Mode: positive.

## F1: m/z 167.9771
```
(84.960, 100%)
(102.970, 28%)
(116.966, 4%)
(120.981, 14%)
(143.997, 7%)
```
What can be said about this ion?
Likely inorganic or metal-containing ion. RT = 0.5 min

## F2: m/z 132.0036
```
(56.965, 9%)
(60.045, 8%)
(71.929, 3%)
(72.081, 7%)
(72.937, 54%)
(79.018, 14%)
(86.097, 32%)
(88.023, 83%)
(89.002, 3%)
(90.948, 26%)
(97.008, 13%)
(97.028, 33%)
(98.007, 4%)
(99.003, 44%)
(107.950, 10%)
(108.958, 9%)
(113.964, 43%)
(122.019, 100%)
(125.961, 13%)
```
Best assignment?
Unassigned. RT = 1.6 min

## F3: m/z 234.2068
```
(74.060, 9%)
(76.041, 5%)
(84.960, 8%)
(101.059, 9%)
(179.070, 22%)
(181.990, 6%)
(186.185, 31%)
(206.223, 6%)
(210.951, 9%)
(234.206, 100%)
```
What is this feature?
Ion formula probably C12H28NO3+. RT = 2.1 min

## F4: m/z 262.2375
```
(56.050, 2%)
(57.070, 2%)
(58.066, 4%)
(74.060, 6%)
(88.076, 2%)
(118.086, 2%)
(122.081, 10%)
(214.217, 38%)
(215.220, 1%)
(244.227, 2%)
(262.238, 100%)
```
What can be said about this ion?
Tentatively N,N-bis(2-hydroxyethyl)decan-1-amine oxide, CCCCCCCCCC[N+]([O-])(CCO)CCO or a related isomer (C14H31NO3, [M+H]+). RT = 2.2 min.
Peaks:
- 56.050 C3H6N+
- 57.070 C4H9+
- 58.066 C3H8N+
- 74.060 C3H8NO+
- 88.076 C4H10NO+
- 118.086 C5H12NO2+
- 122.081 C4H12NO3+
- 214.217 C13H28NO+
- 244.227 C14H30NO2+
- 262.238 C14H32NO3+ precursor
Chance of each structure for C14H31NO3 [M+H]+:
- N,N-bis(2-hydroxyethyl)decan-1-amine oxide, CCCCCCCCCC[N+]([O-])(CCO)CCO: 64%
- other: 36%

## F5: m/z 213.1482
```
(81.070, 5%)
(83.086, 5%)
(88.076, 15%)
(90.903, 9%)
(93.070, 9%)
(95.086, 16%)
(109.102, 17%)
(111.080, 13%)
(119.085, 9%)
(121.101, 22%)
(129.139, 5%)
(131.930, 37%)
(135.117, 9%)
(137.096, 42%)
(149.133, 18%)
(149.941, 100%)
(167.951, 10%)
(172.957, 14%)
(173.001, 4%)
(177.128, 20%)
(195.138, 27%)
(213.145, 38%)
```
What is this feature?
Likely formula C12H20O3 ([M+H]+, ion C12H21O3+). RT = 2.2 min.
Peaks:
- 81.070 C6H9+
- 83.086 C6H11+
- 93.070 C7H9+
- 95.086 C7H11+
- 109.102 C8H13+
- 111.080 C7H11O+
- 119.085 C9H11+
- 121.101 C9H13+
- 135.117 C10H15+
- 137.096 C9H13O+
- 149.133 C11H17+
- 177.128 C12H17O+
- 195.138 C12H19O2+

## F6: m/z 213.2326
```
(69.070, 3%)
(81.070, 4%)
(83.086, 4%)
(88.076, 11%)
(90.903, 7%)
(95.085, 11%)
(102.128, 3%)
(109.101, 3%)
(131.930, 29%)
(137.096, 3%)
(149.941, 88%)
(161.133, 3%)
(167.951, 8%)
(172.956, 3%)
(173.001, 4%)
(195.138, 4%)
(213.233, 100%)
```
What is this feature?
No annotation. RT = 2.3 min

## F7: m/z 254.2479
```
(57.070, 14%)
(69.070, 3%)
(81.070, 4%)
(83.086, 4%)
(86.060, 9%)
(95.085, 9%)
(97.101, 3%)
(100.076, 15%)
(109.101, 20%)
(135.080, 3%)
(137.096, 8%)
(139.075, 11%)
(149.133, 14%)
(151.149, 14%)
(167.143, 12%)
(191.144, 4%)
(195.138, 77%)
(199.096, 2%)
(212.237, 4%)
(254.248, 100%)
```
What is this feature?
Likely formula C16H31NO ([M+H]+, ion C16H32NO+). RT = 2.3 min

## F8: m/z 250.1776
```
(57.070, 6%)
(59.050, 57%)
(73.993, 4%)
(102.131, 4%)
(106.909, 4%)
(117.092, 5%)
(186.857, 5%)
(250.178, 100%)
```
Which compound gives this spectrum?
Likely formula C13H25NO2 ([M+Na]+, ion C13H25NNaO2+). This ion alone may not settle the call. RT = 2.3 min.
Peaks:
- 57.070 C4H9+
- 59.050 C3H7O+
- 117.092 C6H13O2+
- 250.178 C13H25NNaO2+ precursor

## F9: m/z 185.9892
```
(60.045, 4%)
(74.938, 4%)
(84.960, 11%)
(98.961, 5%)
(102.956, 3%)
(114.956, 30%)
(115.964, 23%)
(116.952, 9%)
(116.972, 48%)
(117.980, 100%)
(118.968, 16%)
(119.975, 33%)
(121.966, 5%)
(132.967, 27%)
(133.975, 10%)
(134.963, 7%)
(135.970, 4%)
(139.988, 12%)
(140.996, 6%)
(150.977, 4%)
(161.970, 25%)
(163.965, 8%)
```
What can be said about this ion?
Likely inorganic or metal-containing ion. RT = 2.4 min

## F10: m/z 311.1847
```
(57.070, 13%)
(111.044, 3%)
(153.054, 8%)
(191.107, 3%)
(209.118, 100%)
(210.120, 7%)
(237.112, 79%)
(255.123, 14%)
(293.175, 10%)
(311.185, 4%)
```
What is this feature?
Likely formula C17H26O5 ([M+H]+, ion C17H27O5+). RT = 2.4 min.
Peaks:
- 57.070 C4H9+
- 153.054 C8H9O3+
- 209.118 C12H17O3+
- 237.112 C13H17O4+
- 255.123 C13H19O5+
- 293.175 C17H25O4+
- 311.185 C17H27O5+ precursor

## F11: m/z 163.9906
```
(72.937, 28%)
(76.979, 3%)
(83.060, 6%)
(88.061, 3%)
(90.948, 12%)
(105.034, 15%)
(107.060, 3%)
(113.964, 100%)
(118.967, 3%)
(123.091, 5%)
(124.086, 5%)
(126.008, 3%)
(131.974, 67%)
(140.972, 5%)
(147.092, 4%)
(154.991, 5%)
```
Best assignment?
Likely inorganic or metal-containing ion. RT = 2.4 min

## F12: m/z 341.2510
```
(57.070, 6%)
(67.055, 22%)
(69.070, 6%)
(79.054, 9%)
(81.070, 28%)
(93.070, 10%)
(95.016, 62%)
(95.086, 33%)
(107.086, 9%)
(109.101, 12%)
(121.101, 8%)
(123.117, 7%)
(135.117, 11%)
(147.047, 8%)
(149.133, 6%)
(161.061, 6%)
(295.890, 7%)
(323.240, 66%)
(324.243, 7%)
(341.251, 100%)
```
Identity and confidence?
Losses from the precursor: H2O to 323.240. Ranked ion formulas (unconfirmed): C20H37O2S+ (89% of fragment height). RT = 2.4 min

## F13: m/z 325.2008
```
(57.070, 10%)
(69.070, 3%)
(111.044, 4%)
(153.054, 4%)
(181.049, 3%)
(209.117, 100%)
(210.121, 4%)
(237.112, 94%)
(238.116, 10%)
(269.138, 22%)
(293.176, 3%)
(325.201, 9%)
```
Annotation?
Likely formula C18H28O5 ([M+H]+, ion C18H29O5+). RT = 2.5 min.
Peaks:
- 57.070 C4H9+
- 209.117 C12H17O3+
- 237.112 C13H17O4+
- 269.138 C14H21O5+
- 325.201 C18H29O5+ precursor

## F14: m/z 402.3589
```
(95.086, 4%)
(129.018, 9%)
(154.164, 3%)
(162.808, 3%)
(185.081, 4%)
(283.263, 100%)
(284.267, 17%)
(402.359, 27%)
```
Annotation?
Tentatively 2-hexadecanoyloxyethyl-bis(2-hydroxyethyl)-methylazanium, CCCCCCCCCCCCCCCC(=O)OCC[N+](C)(CCO)CCO or a related isomer (C23H48NO4, [M]+). RT = 2.5 min.
Peaks:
- 283.263 C18H35O2+
- 402.359 C23H48NO4+ precursor
Chance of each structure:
- 2-hexadecanoyloxyethyl-bis(2-hydroxyethyl)-methylazanium, CCCCCCCCCCCCCCCC(=O)OCC[N+](C)(CCO)CCO as [M]+: 69%
- 2-[2-[2-(methylamino)ethoxy]ethoxy]ethyl hexadecanoate, CCCCCCCCCCCCCCCC(=O)OCCOCCOCCNC as [M+H]+: 5%
- other: 26%

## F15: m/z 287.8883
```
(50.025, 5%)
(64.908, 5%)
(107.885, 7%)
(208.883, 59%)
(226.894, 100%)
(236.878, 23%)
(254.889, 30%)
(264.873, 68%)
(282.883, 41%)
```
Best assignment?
Likely inorganic or metal-containing ion. RT = 2.6 min

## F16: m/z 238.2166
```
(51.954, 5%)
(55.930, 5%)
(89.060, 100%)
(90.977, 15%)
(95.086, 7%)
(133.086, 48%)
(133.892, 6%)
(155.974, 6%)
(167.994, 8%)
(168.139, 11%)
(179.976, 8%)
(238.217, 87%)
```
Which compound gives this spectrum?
No annotation. RT = 2.7 min

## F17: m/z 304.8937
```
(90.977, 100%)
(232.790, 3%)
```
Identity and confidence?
Likely inorganic or metal-containing ion. RT = 3.1 min

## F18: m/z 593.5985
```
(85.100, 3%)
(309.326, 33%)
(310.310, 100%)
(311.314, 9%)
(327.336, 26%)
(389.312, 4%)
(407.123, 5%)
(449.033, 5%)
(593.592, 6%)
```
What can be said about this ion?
Likely CCCCCCCCCCCCCCCCCC(=O)NCCNC(=O)CCCCCCCCCCCCCCCCC or a close isomer (C38H76N2O2, [M+H]+). Class: Fatty Acyls. RT = 3.5 min.
Peaks:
- 309.326 C20H41N2+
- 310.310 C20H40NO+
- 327.336 C20H43N2O+
- 593.592 C38H77N2O2+ precursor
Chance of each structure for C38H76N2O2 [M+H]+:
- CCCCCCCCCCCCCCCCCC(=O)NCCNC(=O)CCCCCCCCCCCCCCCCC: 75%
- other: 25%

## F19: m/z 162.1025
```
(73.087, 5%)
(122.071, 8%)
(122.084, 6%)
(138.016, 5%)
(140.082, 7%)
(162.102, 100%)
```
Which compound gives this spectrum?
Likely formula C9H11N3 ([M+H]+, ion C9H12N3+). RT = 5.1 min

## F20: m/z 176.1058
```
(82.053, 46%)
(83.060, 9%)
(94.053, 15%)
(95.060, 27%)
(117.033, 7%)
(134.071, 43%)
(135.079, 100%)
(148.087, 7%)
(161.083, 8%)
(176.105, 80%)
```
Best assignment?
Unassigned. RT = 5.3 min

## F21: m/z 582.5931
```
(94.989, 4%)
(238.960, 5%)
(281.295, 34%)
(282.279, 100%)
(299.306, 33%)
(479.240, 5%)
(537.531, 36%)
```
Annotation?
Tentatively N-[2-(hexadecanoylamino)ethyl]octadecanamide, CCCCCCCCCCCCCCCCCC(=O)NCCNC(=O)CCCCCCCCCCCCCCC or a related isomer (C36H72N2O2, [M+NH4]+). RT = 5.5 min.
Peaks:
- 281.295 C18H37N2+
- 282.279 C18H36NO+
- 299.306 C18H39N2O+
Chance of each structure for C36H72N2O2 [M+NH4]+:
- N-[2-(hexadecanoylamino)ethyl]octadecanamide, CCCCCCCCCCCCCCCCCC(=O)NCCNC(=O)CCCCCCCCCCCCCCC: 65%
- other: 35%

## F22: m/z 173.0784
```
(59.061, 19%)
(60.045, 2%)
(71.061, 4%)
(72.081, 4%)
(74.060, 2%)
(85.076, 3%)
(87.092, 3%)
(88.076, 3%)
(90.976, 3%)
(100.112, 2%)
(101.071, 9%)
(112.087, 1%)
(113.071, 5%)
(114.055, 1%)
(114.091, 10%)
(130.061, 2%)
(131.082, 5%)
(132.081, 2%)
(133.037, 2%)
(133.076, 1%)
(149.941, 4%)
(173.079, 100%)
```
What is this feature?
Ion formula probably C6H14NaO4+. The call may need more than this one scan. RT = 5.8 min

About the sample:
Organism: Rattus norvegicus
Instrument: maXis
This injection: method: C18 reverse-phase LC-MS/MS, positive polarity; material: feces
Dataset: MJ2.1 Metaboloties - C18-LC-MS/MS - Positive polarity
Keywords: MJ2.1 metabolites
MassIVE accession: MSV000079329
